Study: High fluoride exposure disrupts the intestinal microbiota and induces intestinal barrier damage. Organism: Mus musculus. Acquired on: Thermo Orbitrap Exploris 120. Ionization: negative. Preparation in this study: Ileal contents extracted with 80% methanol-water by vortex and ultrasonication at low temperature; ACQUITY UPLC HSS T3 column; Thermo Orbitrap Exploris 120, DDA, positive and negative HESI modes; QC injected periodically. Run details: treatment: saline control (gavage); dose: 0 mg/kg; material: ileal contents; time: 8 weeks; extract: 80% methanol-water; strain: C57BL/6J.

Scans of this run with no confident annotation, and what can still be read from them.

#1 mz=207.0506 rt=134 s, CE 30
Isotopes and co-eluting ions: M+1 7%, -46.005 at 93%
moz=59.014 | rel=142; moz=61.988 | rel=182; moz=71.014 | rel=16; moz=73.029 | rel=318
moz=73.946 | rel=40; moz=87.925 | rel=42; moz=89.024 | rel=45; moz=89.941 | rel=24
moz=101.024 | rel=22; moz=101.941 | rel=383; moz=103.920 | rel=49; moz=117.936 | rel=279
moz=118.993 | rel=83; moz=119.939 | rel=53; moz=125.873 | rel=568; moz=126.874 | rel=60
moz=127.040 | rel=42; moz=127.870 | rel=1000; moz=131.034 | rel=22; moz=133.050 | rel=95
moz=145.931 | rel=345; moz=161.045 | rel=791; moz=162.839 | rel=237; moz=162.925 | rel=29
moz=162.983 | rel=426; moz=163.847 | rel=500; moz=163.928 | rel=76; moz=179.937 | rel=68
Composition C7H11O7-; not identified further. Some main peaks are unassigned, so the spectrum may be mixed.

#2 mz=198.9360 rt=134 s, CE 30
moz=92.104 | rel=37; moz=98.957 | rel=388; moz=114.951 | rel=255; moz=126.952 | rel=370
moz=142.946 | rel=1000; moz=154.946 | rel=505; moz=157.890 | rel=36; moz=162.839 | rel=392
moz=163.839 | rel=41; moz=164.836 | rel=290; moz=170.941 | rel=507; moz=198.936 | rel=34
Reads as inorganic or metal-containing ion. (p = 0.80)

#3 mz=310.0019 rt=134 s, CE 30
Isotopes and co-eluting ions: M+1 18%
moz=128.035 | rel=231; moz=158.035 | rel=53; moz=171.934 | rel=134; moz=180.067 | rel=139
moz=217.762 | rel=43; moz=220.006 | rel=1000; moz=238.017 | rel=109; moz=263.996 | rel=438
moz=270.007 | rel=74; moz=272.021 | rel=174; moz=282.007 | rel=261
Precursor loses CO to 282.007, CH2O2 to 263.996.

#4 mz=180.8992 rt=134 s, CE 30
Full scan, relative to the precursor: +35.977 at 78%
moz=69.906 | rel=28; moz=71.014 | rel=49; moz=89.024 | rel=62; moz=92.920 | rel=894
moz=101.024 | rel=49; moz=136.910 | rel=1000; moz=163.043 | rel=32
Reads as inorganic or metal-containing ion. (p = 0.80)

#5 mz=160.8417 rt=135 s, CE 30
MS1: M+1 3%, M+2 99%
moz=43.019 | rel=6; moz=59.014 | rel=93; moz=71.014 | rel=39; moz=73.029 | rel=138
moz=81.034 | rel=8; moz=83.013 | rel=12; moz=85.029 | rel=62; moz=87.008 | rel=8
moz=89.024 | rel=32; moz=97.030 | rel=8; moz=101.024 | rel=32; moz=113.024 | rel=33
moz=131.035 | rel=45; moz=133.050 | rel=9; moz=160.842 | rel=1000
Not annotated.

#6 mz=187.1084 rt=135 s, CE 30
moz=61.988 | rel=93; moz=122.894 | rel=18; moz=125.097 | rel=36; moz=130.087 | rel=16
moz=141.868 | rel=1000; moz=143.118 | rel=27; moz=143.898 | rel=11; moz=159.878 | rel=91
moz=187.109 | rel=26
Composition C8H15N2O3-; not identified further. Some main peaks are unassigned, so the spectrum may be mixed. The spectrum may be mixed.

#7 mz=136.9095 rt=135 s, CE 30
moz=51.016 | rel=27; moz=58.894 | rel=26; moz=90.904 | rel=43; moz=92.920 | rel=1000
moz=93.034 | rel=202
Precursor loses CO2 to 92.920.

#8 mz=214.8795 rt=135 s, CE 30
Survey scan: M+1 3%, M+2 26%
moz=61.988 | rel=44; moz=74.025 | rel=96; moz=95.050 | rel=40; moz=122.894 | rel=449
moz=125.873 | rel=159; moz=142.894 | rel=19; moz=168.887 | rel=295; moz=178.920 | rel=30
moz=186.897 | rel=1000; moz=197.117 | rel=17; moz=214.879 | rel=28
Reads as inorganic or metal-containing ion. (p = 0.80)

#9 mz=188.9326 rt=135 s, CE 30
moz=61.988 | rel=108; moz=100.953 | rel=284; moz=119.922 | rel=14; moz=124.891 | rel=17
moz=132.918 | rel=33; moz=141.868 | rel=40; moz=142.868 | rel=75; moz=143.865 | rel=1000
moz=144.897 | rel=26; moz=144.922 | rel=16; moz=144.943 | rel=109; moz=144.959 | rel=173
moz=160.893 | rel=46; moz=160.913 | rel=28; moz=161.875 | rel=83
Reads as inorganic or metal-containing ion. (p = 0.80) The spectrum may be mixed.

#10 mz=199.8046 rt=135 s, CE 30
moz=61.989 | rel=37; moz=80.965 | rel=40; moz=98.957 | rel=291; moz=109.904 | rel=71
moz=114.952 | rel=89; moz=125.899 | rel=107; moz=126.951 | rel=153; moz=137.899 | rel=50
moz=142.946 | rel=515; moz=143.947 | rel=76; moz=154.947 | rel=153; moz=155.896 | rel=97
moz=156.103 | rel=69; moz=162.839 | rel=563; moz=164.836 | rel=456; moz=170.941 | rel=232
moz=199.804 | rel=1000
Reads as inorganic or metal-containing ion. (p = 0.80)

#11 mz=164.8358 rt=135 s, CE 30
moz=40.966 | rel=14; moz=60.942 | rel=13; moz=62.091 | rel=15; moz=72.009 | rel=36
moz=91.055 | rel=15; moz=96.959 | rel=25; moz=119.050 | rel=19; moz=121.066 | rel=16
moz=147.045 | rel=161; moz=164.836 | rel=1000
No confident match or formula.

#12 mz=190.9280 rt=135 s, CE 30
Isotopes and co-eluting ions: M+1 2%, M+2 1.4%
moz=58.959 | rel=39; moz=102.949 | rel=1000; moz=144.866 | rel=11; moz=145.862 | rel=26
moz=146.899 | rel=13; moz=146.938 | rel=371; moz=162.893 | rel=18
Reads as inorganic or metal-containing ion. (p = 0.80)

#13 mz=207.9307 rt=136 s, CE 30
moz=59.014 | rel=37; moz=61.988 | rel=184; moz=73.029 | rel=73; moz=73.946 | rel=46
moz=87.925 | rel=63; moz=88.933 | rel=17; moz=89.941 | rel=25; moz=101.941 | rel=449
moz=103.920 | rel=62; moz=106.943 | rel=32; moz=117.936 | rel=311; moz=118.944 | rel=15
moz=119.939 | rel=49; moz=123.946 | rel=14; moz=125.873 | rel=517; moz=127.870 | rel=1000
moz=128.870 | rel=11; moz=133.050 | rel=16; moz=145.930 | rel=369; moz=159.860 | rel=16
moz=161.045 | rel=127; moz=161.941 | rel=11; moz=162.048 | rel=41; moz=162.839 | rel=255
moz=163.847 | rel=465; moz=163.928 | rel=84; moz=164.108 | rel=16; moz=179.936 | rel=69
Reads as inorganic or metal-containing ion. (p = 0.80) The spectrum may be mixed.

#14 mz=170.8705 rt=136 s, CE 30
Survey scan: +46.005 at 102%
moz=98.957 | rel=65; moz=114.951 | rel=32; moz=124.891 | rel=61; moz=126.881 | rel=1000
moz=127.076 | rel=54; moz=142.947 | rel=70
Reads as inorganic or metal-containing ion. (p = 0.80)

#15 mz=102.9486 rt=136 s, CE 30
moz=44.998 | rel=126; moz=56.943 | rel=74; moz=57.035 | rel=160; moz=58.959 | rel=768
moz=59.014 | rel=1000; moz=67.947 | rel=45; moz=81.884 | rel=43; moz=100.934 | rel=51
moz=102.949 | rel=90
Precursor loses CO2 to 58.959. The spectrum may be mixed.

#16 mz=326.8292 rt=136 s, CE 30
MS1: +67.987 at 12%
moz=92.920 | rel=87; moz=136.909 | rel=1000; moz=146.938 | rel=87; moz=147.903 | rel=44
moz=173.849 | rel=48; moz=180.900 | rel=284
Reads as inorganic or metal-containing ion. (p = 0.80)

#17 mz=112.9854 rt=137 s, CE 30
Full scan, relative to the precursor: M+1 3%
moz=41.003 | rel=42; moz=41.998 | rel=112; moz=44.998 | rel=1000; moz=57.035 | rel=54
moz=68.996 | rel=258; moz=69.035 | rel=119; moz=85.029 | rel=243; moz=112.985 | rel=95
Likely formula C2HF3O2 ([M-H]-, ion C2F3O2-). Some main peaks are unassigned, so the spectrum may be mixed.

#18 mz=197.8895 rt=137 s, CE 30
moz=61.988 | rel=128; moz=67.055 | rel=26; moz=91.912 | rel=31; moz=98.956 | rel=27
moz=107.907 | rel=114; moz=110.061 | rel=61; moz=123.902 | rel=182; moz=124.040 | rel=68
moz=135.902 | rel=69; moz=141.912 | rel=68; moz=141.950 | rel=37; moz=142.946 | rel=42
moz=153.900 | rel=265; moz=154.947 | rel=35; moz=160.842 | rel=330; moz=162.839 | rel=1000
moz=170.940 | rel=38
Reads as inorganic or metal-containing ion. (p = 0.80) The spectrum may be mixed.

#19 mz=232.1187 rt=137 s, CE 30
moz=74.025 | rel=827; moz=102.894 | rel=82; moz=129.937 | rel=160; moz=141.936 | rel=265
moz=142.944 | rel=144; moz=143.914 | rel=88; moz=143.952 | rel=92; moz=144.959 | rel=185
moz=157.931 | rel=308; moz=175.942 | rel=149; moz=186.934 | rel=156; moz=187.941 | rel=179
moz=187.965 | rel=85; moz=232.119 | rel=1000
Likely formula C10H19NO5 ([M-H]-, ion C10H18NO5-). The spectrum may be mixed.
